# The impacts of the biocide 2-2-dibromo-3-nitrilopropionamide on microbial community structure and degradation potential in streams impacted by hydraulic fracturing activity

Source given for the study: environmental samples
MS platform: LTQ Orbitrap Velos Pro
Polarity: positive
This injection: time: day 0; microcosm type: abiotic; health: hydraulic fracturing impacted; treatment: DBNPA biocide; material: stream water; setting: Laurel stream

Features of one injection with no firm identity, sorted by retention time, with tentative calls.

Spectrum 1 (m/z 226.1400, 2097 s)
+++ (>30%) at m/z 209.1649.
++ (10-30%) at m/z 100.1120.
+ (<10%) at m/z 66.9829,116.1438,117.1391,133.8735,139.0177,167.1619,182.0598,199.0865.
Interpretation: By mass alone: 100.1120 C6H14N+. Formula: undetermined. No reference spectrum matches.

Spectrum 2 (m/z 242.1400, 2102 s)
+++ (>30%) at m/z 114.0914 [C6H12NO+],224.1282 [C12H18NO3+ (loss of H2O)],225.1315.
++ (10-30%) at m/z 206.1175 [C12H16NO2+ (loss of 2 H2O)].
+ (<10%) at m/z 198.1124 [C10H16NO3+ (loss of C2H4O)],198.1491 [C11H20NO2+ (loss of CO2)],214.1630,224.1485,225.0659,233.1574.
Interpretation: C12H20NO4+; most likely C12H19NO4 as [M+H]+. No structure assigned.

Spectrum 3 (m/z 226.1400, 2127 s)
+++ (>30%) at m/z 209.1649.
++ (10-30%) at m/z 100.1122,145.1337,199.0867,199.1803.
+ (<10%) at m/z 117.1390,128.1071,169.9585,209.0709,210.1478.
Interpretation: By mass alone: 100.1122 C6H14N+. Formula: undetermined. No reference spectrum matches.

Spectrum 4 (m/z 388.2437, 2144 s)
+++ (>30%) at m/z 353.2070 [C18H29N2O5+ (loss of H2O + NH3)],370.2336 [C18H32N3O5+ (loss of H2O)],371.2176 [C18H31N2O6+ (loss of NH3)].
++ (10-30%) at m/z 245.1860 [C12H25N2O3+],325.2122 [C17H29N2O4+ (loss of CH5NO2)].
+ (<10%) at m/z 307.2017 [C17H27N2O3+ (loss of CH7NO3)],352.2233 [C18H30N3O4+ (loss of 2 H2O)].
Interpretation: C18H34N3O6+; most likely C18H33N3O6 as [M+H]+. No structure assigned.

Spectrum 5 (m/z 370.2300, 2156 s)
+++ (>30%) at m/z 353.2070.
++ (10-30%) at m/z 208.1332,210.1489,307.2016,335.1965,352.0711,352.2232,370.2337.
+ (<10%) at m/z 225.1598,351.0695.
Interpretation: Candidate ion formulas, none certain: C16H33N3NaO5+, score 0.23. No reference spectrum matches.

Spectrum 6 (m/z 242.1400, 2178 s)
+++ (>30%) at m/z 224.1281 [C12H18NO3+ (loss of H2O)],225.1315.
++ (10-30%) at m/z 114.0913 [C6H12NO+],200.1475,206.1175 [C12H16NO2+ (loss of 2 H2O)],224.1479.
+ (<10%) at m/z 115.0946,199.1441,210.1124 [C11H16NO3+ (loss of CH4O)],225.0659.
Interpretation: C12H20NO4+; most likely C12H19NO4 as [M+H]+. No structure assigned.

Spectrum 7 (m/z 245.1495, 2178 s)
+++ (>30%) at m/z 100.0757 [C5H10NO+],209.1648,228.1231 [C11H18NO4+ (loss of NH3)].
++ (10-30%) at m/z 128.0707 [C6H10NO2+],227.1466,227.1755,228.1595.
+ (<10%) at m/z 210.1126 [C11H16NO3+ (loss of H2O + NH3)],210.1683,228.1792.
Interpretation: Best ion formula, uncertain: C11H21N2O4+.

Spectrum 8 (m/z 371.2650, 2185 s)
+++ (>30%) at m/z 337.2122,354.2384 [C18H32N3O4+ (loss of NH3)].
++ (10-30%) at m/z 244.2020 [C12H26N3O2+],336.2283 [C18H30N3O3+ (loss of H2O + NH3)].
+ (<10%) at m/z 210.1489,227.1755 [C12H23N2O2+],353.2550 [C18H33N4O3+ (loss of H2O)],371.2653 [C18H35N4O4+ precursor].
Interpretation: [M+H]+ of C18H34N4O4; a weak lead is N'-[6-[(6-amino-6-oxohexanoyl)amino]hexyl]hexanediamide, NC(=O)CCCCC(=O)NCCCCCCNC(=O)CCCCC(N)=O or something close to it.
Candidates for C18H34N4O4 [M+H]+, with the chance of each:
23% N'-[6-[(6-amino-6-oxohexanoyl)amino]hexyl]hexanediamide, NC(=O)CCCCC(=O)NCCCCCCNC(=O)CCCCC(N)=O
77% none of these

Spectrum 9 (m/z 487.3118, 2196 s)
+++ (>30%) at m/z 469.3024 [C23H41N4O6+ (loss of H2O)],470.2863 [C23H40N3O7+ (loss of NH3)].
++ (10-30%) at m/z 244.2021 [C12H26N3O2+],337.2122 [C18H29N2O4+],354.2387 [C18H32N3O4+].
+ (<10%) at m/z 355.2228 [C18H31N2O5+],360.2493 [C17H34N3O5+],451.2914,452.2763 [C23H38N3O6+ (loss of H2O + NH3)],468.3270.
Interpretation: Best ion formula, uncertain: C23H43N4O7+.

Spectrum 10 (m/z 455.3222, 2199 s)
+++ (>30%) at m/z 214.1438 [C11H20NO3+],311.2327 [C17H31N2O3+].
++ (10-30%) at m/z 225.1598 [C12H21N2O2+],354.2387 [C18H32N3O4+].
+ (<10%) at m/z 208.1332,231.1703,256.2021,328.2228,337.2120,438.2599.
Interpretation: Best ion formula, uncertain: C23H43N4O5+.

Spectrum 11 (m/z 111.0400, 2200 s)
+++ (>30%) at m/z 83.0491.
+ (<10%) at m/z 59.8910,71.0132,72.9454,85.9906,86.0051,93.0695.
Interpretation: Formula: undetermined. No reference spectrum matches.

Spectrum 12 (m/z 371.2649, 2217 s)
+++ (>30%) at m/z 337.2122,354.2385 [C18H32N3O4+ (loss of NH3)].
++ (10-30%) at m/z 244.2020 [C12H26N3O2+],336.2283 [C18H30N3O3+ (loss of H2O + NH3)],371.2652 [C18H35N4O4+ precursor].
+ (<10%) at m/z 210.1489,227.1755 [C12H23N2O2+],353.2550 [C18H33N4O3+ (loss of H2O)].
Interpretation: [M+H]+ of C18H34N4O4; a weak lead is N'-[6-[(6-amino-6-oxohexanoyl)amino]hexyl]hexanediamide, NC(=O)CCCCC(=O)NCCCCCCNC(=O)CCCCC(N)=O or something close to it.
Candidates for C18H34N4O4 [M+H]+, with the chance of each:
23% N'-[6-[(6-amino-6-oxohexanoyl)amino]hexyl]hexanediamide, NC(=O)CCCCC(=O)NCCCCCCNC(=O)CCCCC(N)=O
77% none of these

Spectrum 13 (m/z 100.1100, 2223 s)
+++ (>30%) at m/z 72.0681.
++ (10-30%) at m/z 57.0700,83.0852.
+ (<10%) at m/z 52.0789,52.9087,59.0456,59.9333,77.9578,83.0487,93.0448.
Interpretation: By mass alone: 83.0852 C6H11+. Formula: undetermined. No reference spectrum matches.

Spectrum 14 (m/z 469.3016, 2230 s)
+++ (>30%) at m/z 225.1598 [C12H21N2O2+],325.2122 [C17H29N2O4+],451.2921 [C23H39N4O5+ (loss of H2O)],451.3275,452.2757 [C23H38N3O6+ (loss of NH3)].
++ (10-30%) at m/z 208.1333 [C12H18NO2+],228.1232 [C11H18NO4+],245.1497 [C11H21N2O4+],354.2389 [C18H32N3O4+].
+ (<10%) at m/z 337.2124 [C18H29N2O4+].
Interpretation: Best ion formula, uncertain: C23H41N4O6+.

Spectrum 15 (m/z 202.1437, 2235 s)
+++ (>30%) at m/z 108.0444 [C6H6NO+ (loss of C4H14O2)].
++ (10-30%) at m/z 109.0477,114.0913 [C6H12NO+ (loss of C4H8O2)],184.1332 [C10H18NO2+ (loss of H2O)].
+ (<10%) at m/z 145.0496,146.1174 [C7H16NO2+ (loss of C3H4O)],156.1385 [C9H18NO+ (loss of CH2O2)],184.0752,184.0974,192.9224.
Interpretation: C10H20NO3+; most likely C10H19NO3 as [M+H]+. No structure assigned.

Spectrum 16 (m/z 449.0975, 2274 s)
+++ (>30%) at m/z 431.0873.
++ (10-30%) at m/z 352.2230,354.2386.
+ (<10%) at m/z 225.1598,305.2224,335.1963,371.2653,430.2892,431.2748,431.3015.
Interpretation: Mass differences fit H2O to 431.0873. Candidate ion formulas, none certain: C23H17N2O8+, score 0.43; C15H21N4O10S+, score 0.09. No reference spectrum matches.

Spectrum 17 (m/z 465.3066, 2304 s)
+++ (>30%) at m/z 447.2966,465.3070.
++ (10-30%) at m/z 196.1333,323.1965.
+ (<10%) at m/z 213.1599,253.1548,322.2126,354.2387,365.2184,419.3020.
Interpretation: Mass differences fit H2O to 447.2966. Candidate ion formulas, none certain: C24H41N4O5+, score 0.66. Top candidate: [M+H]+ of C24H40N4O5. If C24H41N4O5+: fragments: 447.2966 C24H39N4O4+, 419.3020 C23H39N4O3+, 323.1965 C17H27N2O4+, 322.2126 C17H28N3O3+, 253.1548 C13H21N2O3+, 196.1333 C11H18NO2+. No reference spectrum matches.

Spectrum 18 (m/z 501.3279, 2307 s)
+++ (>30%) at m/z 354.2388 [C18H32N3O4+],466.2914 [C24H40N3O6+ (loss of H2O + NH3)],483.3179 [C24H43N4O6+ (loss of H2O)],484.3016 [C24H42N3O7+ (loss of NH3)].
++ (10-30%) at m/z 244.2022 [C12H26N3O2+],337.2123 [C18H29N2O4+],355.2228 [C18H31N2O5+],374.2652 [C18H36N3O5+],465.3076 [C24H41N4O5+ (loss of 2 H2O)],501.3283 [C24H45N4O7+ precursor].
Interpretation: Best ion formula, uncertain: C24H45N4O7+.

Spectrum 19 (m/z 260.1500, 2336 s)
+++ (>30%) at m/z 100.0757 [C5H10NO+],228.1231 [C11H18NO4+ (loss of CH4O)],242.1387 [C12H20NO4+ (loss of H2O)],243.1422.
++ (10-30%) at m/z 114.0914 [C6H12NO+].
+ (<10%) at m/z 115.0947,210.1125 [C11H16NO3+ (loss of CH6O2)],224.1281 [C12H18NO3+ (loss of 2 H2O)].
Interpretation: C12H22NO5+; most likely C12H21NO5 as [M+H]+. No structure assigned.

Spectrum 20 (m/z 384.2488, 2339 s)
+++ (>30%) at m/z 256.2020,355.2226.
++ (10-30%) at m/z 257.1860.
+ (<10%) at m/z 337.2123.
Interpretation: Candidate ion formulas, none certain: C19H34N3O5+, score 0.52. Top candidate: [M+H]+ of C19H33N3O5. If C19H34N3O5+: main product ions: 355.2226 C18H31N2O5+, 257.1860 C13H25N2O3+, 256.2020 C13H26N3O2+. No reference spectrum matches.

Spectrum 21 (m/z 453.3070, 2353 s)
+++ (>30%) at m/z 209.1649 [C12H21N2O+],336.2281 [C18H30N3O3+],354.2387 [C18H32N3O4+ (loss of C5H9NO)],435.3332.
++ (10-30%) at m/z 226.1914 [C12H24N3O+],337.2124 [C18H29N2O4+],350.2074 [C18H28N3O4+],434.3209,435.2973 [C23H39N4O4+ (loss of H2O)],436.2806 [C23H38N3O5+ (loss of NH3)].
Interpretation: Best ion formula, uncertain: C23H41N4O5+.

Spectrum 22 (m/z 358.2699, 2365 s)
+++ (>30%) at m/z 214.1438 [C11H20NO3+],255.1703 [C13H23N2O3+],323.1965,330.2752 [C17H36N3O3+ (loss of CO)],340.2230,340.2594 [C18H34N3O3+ (loss of H2O)],341.2070,358.2699 [C18H36N3O4+ precursor].
++ (10-30%) at m/z 196.1333 [C11H18NO2+].
+ (<10%) at m/z 128.1071 [C7H14NO+].
Interpretation: Best ion formula, uncertain: C18H36N3O4+.

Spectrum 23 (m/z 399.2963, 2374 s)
+++ (>30%) at m/z 337.2122,354.2387 [C18H32N3O4+ (loss of C2H7N)],382.2340,382.2699 [C20H36N3O4+ (loss of NH3)],399.2964 [C20H39N4O4+ precursor].
++ (10-30%) at m/z 210.1490 [C12H20NO2+],227.1755 [C12H23N2O2+],244.2021 [C12H26N3O2+],272.2333 [C14H30N3O2+],381.2863 [C20H37N4O3+ (loss of H2O)].
Interpretation: Best ion formula, uncertain: C20H39N4O4+.
Candidates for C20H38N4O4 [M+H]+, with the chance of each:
17% CCNC(=O)CCCCC(=O)NCCCCCCNC(=O)CCCCC(N)=O
83% none of these

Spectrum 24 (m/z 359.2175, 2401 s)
+++ (>30%) at m/z 114.0913 [C6H12NO+],228.1231 [C11H18NO4+],242.1386 [C12H20NO4+].
++ (10-30%) at m/z 224.1282 [C12H18NO3+],341.2072 [C17H29N2O5+ (loss of H2O)],359.2177 [C17H31N2O6+ precursor].
+ (<10%) at m/z 210.1125 [C11H16NO3+],214.1438 [C11H20NO3+],324.1999,342.2106.
Interpretation: C17H31N2O6+; most likely C17H30N2O6 as [M+H]+. No structure assigned. A better scan would help confirm this.

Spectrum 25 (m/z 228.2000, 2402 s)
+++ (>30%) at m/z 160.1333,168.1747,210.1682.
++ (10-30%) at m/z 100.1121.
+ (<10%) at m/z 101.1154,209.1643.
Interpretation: Formula: undetermined. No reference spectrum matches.

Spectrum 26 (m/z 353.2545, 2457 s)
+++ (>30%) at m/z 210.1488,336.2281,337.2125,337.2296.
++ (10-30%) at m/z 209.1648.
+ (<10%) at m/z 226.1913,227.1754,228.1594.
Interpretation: Best ion formula, uncertain: C18H33N4O3+. Some main peaks are unassigned, so the spectrum may be mixed.

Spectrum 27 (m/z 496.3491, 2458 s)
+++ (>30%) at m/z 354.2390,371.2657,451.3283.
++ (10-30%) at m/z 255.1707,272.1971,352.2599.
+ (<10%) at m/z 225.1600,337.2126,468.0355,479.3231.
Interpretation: Mass differences fit CH3NO to 451.3283. Formula: undetermined. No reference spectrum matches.

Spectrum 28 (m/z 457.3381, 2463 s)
+++ (>30%) at m/z 354.2388 [C18H32N3O4+],422.3017 [C23H40N3O4+ (loss of H2O + NH3)],439.3281 [C23H43N4O4+ (loss of H2O)],440.3118 [C23H42N3O5+ (loss of NH3)],457.3385 [C23H45N4O5+ precursor].
++ (10-30%) at m/z 244.2021 [C12H26N3O2+],330.2753 [C17H36N3O3+],337.2122.
+ (<10%) at m/z 196.1333 [C11H18NO2+],336.2282.
Interpretation: C23H45N4O5+; most likely C23H44N4O5 as [M+H]+. No structure assigned.

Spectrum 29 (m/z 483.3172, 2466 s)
+++ (>30%) at m/z 242.1387 [C12H20NO4+],339.2278 [C18H31N2O4+],354.2386 [C18H32N3O4+].
++ (10-30%) at m/z 225.1598 [C12H21N2O2+],337.2123 [C18H29N2O4+],372.2493 [C18H34N3O5+],465.3068 [C24H41N4O5+ (loss of H2O)],466.2911 [C24H40N3O6+ (loss of NH3)].
+ (<10%) at m/z 259.1653 [C12H23N2O4+],465.3443.
Interpretation: C24H43N4O6+; most likely C24H42N4O6 as [M+H]+. No structure assigned. Likely class: Carboxylic acids and derivatives.

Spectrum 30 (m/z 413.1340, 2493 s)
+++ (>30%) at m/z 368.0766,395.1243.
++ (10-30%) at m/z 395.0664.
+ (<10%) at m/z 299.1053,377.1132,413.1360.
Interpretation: Mass differences fit H2O to 395.1243, C2H7N to 368.0766. Candidate ion formulas, none certain: C21H21N2O7+, score 0.65. Top candidate: [M+H]+ of C21H20N2O7. If C21H21N2O7+: fragment formulas: 395.1243 C21H19N2O6+, 377.1132 C21H17N2O5+, 368.0766 C19H14NO7+. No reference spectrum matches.
